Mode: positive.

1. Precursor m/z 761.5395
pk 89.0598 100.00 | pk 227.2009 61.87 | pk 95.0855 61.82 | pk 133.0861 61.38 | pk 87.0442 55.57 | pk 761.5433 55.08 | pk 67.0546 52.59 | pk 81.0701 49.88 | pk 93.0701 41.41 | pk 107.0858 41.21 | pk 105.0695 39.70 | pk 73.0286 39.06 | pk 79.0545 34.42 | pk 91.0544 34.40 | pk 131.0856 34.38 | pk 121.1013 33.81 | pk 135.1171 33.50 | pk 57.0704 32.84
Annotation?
Best ion formula, uncertain: C39H78NaO12+. This ion alone may not settle the call. Confidence 0.52. RT 9.0 min.

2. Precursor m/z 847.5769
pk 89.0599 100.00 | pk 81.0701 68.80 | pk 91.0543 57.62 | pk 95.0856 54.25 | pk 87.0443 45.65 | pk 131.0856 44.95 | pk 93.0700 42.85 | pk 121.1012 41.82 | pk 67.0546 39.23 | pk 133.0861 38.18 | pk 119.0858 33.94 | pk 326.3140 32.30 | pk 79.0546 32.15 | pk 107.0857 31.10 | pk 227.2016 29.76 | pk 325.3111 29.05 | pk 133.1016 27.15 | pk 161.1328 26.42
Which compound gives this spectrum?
By mass alone: 95.0856 C7H11+, 91.0543 C7H7+, 89.0599 C4H9O2+, 87.0443 C4H7O2+, 81.0701 C6H9+. Commonly read as 91.0543 (benzyl or tropylium), 89.0599 (polyethylene glycol unit), though other structures fit. RT 9.0 min.

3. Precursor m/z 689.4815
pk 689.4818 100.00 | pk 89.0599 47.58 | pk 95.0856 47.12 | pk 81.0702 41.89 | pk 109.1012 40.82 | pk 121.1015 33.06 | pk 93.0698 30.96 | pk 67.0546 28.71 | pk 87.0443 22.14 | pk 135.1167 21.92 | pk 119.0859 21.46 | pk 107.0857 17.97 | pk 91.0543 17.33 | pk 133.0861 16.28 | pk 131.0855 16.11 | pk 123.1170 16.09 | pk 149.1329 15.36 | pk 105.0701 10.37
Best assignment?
Best ion formula, uncertain: C37H69O11+. This ion alone may not settle the call. Confidence 0.52. RT 8.9 min.

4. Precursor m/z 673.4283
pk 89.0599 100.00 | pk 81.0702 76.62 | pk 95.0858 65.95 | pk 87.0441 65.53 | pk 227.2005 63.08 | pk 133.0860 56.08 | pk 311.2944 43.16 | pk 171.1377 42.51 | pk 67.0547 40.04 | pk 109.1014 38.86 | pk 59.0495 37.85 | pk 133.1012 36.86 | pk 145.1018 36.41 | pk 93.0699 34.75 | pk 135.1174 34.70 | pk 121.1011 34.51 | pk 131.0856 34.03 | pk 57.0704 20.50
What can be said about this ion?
C34H66KO10+; most likely C34H66O10 as [M+K]+. No structure assigned. This ion alone may not settle the call. Confidence 0.89. RT 8.9 min.

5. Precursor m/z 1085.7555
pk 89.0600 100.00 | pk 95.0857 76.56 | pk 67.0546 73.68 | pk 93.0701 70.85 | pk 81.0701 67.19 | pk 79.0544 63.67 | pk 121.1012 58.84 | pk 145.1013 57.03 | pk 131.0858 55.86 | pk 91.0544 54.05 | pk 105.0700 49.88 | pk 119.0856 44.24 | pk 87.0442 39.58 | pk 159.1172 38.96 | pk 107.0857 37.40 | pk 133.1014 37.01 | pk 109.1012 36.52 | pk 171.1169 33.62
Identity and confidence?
C54H110NaO19+; most likely C54H110O19 as [M+Na]+. No structure assigned. This ion alone may not settle the call. Confidence 0.73. RT 8.9 min.

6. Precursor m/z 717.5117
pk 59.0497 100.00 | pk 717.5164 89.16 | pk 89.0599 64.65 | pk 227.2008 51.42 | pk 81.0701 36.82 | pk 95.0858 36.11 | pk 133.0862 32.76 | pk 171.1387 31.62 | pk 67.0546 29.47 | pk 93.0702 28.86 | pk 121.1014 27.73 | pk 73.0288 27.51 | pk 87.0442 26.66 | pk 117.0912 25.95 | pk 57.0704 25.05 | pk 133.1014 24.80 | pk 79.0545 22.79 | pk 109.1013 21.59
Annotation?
By mass alone: 171.1387 C10H19O2+, 95.0858 C7H11+, 89.0599 C4H9O2+, 81.0701 C6H9+, 59.0497 C3H7O+. Commonly read as 89.0599 (polyethylene glycol unit), though other structures fit. RT 9.0 min.

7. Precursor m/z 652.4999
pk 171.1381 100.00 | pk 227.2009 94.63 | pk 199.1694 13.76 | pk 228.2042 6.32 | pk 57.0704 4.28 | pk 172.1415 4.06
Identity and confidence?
[M+NH4]+ of C34H66O10; a weak lead is CCCCCCCCCCCC(=O)OCCOCCOCCOCCOCCOCCOCCOC(=O)CCCCCCC or something close to it. Confidence 0.52. RT 8.9 min.
Chance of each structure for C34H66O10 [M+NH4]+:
  0.52 CCCCCCCCCCCC(=O)OCCOCCOCCOCCOCCOCCOCCOC(=O)CCCCCCC
  0.21 CCCCCCCCCCCC(=O)OCCOCCOCCOCCOCCOCCOCCOC(=O)C(CC)CCCC
  0.27 none of these

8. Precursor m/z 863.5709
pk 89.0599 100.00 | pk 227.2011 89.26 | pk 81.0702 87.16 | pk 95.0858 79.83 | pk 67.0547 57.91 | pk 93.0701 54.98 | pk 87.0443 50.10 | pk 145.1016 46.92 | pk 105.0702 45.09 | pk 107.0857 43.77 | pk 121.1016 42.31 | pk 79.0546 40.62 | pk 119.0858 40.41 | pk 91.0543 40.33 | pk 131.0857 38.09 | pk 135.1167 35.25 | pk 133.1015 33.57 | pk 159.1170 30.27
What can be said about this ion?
By mass alone: 95.0858 C7H11+, 93.0701 C7H9+, 89.0599 C4H9O2+, 81.0702 C6H9+, 67.0547 C5H7+. Commonly read as 89.0599 (polyethylene glycol unit), though other structures fit. RT 9.0 min.

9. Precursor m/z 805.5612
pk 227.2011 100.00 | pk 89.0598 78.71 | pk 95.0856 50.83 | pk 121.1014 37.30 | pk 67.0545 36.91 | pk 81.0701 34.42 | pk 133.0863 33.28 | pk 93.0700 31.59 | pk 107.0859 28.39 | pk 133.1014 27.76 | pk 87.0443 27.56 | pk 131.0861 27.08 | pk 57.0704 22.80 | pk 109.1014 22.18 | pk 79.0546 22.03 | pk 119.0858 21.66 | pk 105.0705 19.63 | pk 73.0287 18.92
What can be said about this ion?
By mass alone: 121.1014 C9H13+, 95.0856 C7H11+, 89.0598 C4H9O2+, 81.0701 C6H9+, 67.0545 C5H7+. Commonly read as 89.0598 (polyethylene glycol unit), though other structures fit. RT 8.9 min.

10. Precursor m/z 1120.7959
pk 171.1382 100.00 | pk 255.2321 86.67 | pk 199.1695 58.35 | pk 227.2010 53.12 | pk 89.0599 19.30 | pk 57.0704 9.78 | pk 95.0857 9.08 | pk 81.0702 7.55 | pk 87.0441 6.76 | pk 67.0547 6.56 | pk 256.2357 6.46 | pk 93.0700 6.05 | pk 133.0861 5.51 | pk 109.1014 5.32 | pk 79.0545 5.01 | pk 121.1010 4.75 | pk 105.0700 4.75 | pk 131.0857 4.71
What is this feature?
By mass alone: 171.1382 C10H19O2+, 95.0857 C7H11+, 89.0599 C4H9O2+, 81.0702 C6H9+, 57.0704 C4H9+. Commonly read as 89.0599 (polyethylene glycol unit), though other structures fit. RT 9.0 min.

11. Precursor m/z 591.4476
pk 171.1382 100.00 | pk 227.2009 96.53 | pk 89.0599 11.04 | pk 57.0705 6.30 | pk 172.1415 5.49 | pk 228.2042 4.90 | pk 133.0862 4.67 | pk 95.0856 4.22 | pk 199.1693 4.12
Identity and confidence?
Likely CCCCCCCCCCCC(=O)OCCOCCOCCOCCOCCOCCOC(=O)CCCCCCC or a close isomer (C32H62O9, [M+H]+). Confidence 0.72. RT 9.0 min.
Chance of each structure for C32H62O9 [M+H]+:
  0.72 CCCCCCCCCCCC(=O)OCCOCCOCCOCCOCCOCCOC(=O)CCCCCCC
  0.03 CCCCCCCCCCCC(=O)OCCOCCOCCOCCOCCOCCOC(=O)C(CC)CCCC
  0.25 none of these

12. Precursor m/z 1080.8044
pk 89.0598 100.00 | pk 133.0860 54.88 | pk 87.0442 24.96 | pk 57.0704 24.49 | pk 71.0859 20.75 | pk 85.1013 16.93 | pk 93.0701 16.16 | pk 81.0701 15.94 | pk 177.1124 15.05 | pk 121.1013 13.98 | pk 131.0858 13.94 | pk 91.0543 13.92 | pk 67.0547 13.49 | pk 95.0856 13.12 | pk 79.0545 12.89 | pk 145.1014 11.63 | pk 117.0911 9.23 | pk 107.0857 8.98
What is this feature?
By mass alone: 89.0598 C4H9O2+, 87.0442 C4H7O2+, 85.1013 C6H13+, 71.0859 C5H11+, 57.0704 C4H9+. Commonly read as 89.0598 (polyethylene glycol unit), though other structures fit. RT 8.9 min.

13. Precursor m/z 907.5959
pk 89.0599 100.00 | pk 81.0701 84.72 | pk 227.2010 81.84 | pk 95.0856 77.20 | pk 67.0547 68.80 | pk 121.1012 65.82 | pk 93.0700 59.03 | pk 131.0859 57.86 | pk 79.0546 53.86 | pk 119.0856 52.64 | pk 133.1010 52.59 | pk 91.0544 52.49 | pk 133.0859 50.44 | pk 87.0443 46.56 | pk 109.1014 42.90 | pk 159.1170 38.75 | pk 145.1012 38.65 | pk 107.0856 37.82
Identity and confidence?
By mass alone: 121.1012 C9H13+, 95.0856 C7H11+, 89.0599 C4H9O2+, 81.0701 C6H9+, 67.0547 C5H7+. Commonly read as 89.0599 (polyethylene glycol unit), though other structures fit. RT 9.0 min.

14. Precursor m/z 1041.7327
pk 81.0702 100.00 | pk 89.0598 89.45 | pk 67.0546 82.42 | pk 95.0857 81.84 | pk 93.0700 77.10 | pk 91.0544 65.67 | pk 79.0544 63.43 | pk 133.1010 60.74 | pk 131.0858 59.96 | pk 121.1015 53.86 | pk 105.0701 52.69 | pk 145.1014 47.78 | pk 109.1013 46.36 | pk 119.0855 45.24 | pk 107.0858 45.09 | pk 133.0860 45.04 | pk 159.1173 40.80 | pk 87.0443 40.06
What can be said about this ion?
By mass alone: 95.0857 C7H11+, 93.0700 C7H9+, 89.0598 C4H9O2+, 81.0702 C6H9+, 67.0546 C5H7+. Commonly read as 89.0598 (polyethylene glycol unit), though other structures fit. RT 9.0 min.

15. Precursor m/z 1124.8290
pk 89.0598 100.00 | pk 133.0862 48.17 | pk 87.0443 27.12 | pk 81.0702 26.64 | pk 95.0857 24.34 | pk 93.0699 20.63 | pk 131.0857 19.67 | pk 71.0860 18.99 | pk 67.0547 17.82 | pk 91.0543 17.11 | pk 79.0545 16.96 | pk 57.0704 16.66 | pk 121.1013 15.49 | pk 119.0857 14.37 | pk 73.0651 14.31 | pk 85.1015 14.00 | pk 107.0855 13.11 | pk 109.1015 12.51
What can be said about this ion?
By mass alone: 95.0857 C7H11+, 93.0699 C7H9+, 89.0598 C4H9O2+, 87.0443 C4H7O2+, 81.0702 C6H9+. Commonly read as 89.0598 (polyethylene glycol unit), though other structures fit. RT 8.9 min.

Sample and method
Organism: Homo sapiens
Acquired on: Q Exactive
This injection: material: feces; extract: 90% methanol; swab type: S1; method: C18 RP-UHPLC Q Exactive positive
Dataset: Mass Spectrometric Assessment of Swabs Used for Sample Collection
